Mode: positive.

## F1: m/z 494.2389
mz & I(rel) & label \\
75.0450 & 0.03 &  \\
101.0240 & 0.02 &  \\
107.0497 & 0.08 & C7H7O+ \\
117.0551 & 0.10 & C5H9O3+ \\
121.0652 & 0.03 &  \\
133.0654 & 0.02 &  \\
135.0809 & 0.43 &  \\
136.0842 & 0.04 &  \\
151.0392 & 0.04 & C8H7O3+ \\
161.0963 & 0.04 &  \\
173.0964 & 0.21 & C12H13O+ \\
174.0996 & 0.03 &  \\
175.0604 & 0.12 & C7H11O5+ \\
191.1074 & 0.03 &  \\
209.1176 & 1.00 & C12H17O3+ \\
210.1210 & 0.15 &  \\
227.0834 & 0.02 &  \\
309.1342 & 0.03 &  \\
Call: Tentative composition C25H36NO9+. Another ion of the same compound would help confirm this. Observed at 413 s.

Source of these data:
Species: Fusarium fujikuroi
Instrument: Q Exactive
This injection: material: culture extract; medium: low-nitrogen ICI medium (6 mM NH4NO3); treatment: conditioned medium of R. solanacearum GMI1000 (ralsolamycin producer)
Title: Fusarium
Keywords: Co-Culture 10% ICI 100% ICI
